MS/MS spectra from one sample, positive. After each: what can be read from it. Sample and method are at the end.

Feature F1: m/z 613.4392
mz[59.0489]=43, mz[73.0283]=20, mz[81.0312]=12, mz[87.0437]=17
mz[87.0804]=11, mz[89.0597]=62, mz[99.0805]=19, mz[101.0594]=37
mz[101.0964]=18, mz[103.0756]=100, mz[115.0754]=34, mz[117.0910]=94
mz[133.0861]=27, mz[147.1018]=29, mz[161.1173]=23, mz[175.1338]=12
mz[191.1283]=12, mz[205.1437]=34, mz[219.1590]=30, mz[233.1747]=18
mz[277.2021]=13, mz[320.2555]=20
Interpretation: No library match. Candidate ion formulas, none certain: C34H61O9+, score 0.33. By mass alone: 89.0597 C4H9O2+, 73.0283 C3H5O2+, 59.0489 C3H7O+. Retention 2475 s.

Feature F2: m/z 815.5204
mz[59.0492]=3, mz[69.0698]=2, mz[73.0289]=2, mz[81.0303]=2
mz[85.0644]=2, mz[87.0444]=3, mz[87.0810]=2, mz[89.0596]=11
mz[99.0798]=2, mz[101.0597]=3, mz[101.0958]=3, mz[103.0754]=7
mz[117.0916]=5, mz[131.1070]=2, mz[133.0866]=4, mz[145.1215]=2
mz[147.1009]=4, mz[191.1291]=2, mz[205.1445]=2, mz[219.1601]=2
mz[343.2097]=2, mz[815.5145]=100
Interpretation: Ion formula probably C41H76NaO14+. This ion alone may not settle the call. (p = 0.71). Retention 2475 s.

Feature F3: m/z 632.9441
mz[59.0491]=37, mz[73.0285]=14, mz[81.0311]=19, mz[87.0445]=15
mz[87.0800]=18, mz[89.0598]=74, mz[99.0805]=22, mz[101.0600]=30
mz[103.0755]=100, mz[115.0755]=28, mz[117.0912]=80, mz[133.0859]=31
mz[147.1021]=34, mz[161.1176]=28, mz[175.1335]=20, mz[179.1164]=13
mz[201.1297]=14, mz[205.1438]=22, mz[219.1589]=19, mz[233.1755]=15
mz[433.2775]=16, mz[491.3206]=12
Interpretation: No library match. No formula scored well. By mass alone: 89.0598 C4H9O2+, 87.0445 C4H7O2+, 59.0491 C3H7O+. Retention 2476 s.

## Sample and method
Species: Nocardia
Acquired on: maXis
Preparation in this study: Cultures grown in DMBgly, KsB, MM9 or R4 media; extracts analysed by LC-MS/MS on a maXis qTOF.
Medium: MM9
Strain: IFM0406
Dataset: Dataset Creation from GNPS Molcular Networking - Pseudomonas, streptomycetes, and Nocardia spp.
MassIVE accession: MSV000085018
